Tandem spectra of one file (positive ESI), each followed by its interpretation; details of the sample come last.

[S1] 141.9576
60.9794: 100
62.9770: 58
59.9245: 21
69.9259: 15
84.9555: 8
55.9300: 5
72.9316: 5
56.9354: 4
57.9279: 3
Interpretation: Reads as inorganic or metal-containing ion. This scan alone may not settle the call. Estimated probability 0.78. Eluted at 15 s.

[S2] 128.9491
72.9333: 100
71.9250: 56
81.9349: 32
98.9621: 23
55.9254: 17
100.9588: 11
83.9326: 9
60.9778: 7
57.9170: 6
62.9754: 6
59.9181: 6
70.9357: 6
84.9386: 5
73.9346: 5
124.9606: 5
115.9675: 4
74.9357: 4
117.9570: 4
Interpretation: Reads as inorganic or metal-containing ion. This scan alone may not settle the call. Estimated probability 0.78. Eluted at 16 s.

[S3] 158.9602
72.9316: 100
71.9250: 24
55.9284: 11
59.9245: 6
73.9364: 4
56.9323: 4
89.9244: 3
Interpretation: Reads as inorganic or metal-containing ion. Estimated probability 0.80. Eluted at 17 s.

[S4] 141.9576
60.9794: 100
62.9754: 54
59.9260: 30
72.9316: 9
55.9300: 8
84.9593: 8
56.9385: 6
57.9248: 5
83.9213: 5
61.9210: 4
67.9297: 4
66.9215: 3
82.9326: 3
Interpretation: Reads as inorganic or metal-containing ion. This scan alone may not settle the call. Estimated probability 0.78. Eluted at 17 s.

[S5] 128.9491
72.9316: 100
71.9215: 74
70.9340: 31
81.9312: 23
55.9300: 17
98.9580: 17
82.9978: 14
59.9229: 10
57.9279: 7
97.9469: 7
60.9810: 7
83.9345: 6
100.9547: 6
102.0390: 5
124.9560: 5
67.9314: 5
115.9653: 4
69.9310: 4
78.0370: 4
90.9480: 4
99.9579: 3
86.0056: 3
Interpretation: Reads as inorganic or metal-containing ion. Estimated probability 0.80. Eluted at 18 s.

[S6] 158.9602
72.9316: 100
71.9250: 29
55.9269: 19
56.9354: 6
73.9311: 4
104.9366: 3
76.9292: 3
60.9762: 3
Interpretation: Reads as inorganic or metal-containing ion. Estimated probability 0.80. Eluted at 19 s.

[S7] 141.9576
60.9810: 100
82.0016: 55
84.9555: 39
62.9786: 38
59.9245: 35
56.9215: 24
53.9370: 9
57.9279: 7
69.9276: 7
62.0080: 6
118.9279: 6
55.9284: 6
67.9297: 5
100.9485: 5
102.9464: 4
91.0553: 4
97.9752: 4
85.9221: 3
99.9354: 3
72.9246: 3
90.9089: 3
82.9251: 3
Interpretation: Reads as inorganic or metal-containing ion. This scan alone may not settle the call. Estimated probability 0.78. Eluted at 19 s.

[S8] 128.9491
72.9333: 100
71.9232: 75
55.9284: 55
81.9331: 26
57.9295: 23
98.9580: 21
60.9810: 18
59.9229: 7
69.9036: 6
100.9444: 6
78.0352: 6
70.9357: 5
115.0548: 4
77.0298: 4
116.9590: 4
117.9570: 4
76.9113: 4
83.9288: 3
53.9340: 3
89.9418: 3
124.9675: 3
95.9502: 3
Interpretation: Reads as inorganic or metal-containing ion. Estimated probability 0.80. Eluted at 26 s.

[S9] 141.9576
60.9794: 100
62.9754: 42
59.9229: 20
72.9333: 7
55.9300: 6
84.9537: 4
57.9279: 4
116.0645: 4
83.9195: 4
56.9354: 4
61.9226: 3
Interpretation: Reads as inorganic or metal-containing ion. This scan alone may not settle the call. Estimated probability 0.78. Eluted at 26 s.

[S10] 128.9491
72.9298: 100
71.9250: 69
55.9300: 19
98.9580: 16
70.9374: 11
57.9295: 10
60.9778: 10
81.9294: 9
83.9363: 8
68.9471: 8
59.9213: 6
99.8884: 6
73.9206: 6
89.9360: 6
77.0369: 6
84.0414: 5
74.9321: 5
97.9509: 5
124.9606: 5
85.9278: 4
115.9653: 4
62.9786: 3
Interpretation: Reads as inorganic or metal-containing ion. This scan alone may not settle the call. Estimated probability 0.78. Eluted at 27 s.

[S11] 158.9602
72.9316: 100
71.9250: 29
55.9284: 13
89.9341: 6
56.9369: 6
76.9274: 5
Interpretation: Reads as inorganic or metal-containing ion. Estimated probability 0.80. Eluted at 28 s.

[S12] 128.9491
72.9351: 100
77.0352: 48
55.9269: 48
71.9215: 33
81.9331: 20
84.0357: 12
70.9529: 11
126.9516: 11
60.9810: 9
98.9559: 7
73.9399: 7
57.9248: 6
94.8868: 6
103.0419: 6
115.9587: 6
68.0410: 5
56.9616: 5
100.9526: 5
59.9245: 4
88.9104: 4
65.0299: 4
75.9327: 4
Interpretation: Reads as inorganic or metal-containing ion. This scan alone may not settle the call. Estimated probability 0.78. Eluted at 30 s.

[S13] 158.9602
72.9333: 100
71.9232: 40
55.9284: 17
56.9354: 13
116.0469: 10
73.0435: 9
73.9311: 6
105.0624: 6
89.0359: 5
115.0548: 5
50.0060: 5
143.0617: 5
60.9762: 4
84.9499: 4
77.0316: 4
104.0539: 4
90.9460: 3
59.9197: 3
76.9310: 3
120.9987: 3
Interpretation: Reads as inorganic or metal-containing ion. This scan alone may not settle the call. Estimated probability 0.78. Eluted at 31 s.

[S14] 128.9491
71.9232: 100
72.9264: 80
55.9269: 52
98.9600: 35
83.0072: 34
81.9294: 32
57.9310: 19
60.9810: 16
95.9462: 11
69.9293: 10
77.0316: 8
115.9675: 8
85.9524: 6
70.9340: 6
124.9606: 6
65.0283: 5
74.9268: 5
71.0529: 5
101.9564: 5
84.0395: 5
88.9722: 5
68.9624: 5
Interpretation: Reads as inorganic or metal-containing ion. This scan alone may not settle the call. Estimated probability 0.78. Eluted at 32 s.

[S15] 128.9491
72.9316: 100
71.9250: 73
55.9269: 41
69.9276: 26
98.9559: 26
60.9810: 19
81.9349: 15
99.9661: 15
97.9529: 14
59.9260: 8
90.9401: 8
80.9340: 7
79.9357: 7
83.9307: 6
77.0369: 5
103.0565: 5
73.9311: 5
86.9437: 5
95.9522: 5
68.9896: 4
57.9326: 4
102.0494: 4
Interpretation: Reads as inorganic or metal-containing ion. This scan alone may not settle the call. Estimated probability 0.78. Eluted at 37 s.

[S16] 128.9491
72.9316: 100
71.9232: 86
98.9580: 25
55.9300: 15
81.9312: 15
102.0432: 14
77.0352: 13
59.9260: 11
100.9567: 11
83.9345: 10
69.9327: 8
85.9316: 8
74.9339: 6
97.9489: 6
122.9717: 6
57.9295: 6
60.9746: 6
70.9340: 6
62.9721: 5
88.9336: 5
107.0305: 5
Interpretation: Reads as inorganic or metal-containing ion. Estimated probability 0.80. Eluted at 39 s.

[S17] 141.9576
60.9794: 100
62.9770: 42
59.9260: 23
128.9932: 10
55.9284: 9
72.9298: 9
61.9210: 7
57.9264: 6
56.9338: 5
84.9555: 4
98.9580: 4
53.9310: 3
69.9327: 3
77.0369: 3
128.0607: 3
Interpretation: Reads as inorganic or metal-containing ion. This scan alone may not settle the call. Estimated probability 0.78. Eluted at 40 s.

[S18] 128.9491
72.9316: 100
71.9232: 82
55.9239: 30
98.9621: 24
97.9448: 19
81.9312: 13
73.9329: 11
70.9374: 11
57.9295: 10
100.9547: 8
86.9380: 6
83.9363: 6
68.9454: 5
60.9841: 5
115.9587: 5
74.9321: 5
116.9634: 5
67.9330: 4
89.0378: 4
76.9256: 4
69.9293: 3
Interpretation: Reads as inorganic or metal-containing ion. Estimated probability 0.80. Eluted at 41 s.

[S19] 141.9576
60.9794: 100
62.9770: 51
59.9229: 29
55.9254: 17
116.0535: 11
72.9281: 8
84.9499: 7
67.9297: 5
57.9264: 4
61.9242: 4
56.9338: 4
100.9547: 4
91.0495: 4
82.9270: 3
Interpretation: Reads as inorganic or metal-containing ion. This scan alone may not settle the call. Estimated probability 0.78. Eluted at 42 s.

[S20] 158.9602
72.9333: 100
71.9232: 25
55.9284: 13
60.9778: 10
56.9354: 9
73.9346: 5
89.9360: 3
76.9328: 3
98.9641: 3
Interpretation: Reads as inorganic or metal-containing ion. Estimated probability 0.80. Eluted at 42 s.

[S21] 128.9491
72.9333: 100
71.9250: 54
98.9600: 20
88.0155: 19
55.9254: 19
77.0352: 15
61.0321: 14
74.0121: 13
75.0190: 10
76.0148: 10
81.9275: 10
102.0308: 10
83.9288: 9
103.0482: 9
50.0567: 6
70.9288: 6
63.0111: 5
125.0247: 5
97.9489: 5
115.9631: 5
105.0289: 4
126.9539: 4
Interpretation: Reads as inorganic or metal-containing ion. This scan alone may not settle the call. Estimated probability 0.78. Eluted at 44 s.

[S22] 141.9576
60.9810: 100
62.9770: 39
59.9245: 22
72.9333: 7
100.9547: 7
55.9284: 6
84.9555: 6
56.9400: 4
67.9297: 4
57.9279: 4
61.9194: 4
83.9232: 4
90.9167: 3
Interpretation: Reads as inorganic or metal-containing ion. This scan alone may not settle the call. Estimated probability 0.78. Eluted at 44 s.

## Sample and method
Source: Tasmannia piperita
Acquired on: Xevo G2 XS Tof
Preparation in this study: Plant extract analysed by UPLC-QTOF (Xevo G2 XS) in data-dependent acquisition mode.
Material: plant extract
Method: collision energy ramp 30-45 V
Dataset: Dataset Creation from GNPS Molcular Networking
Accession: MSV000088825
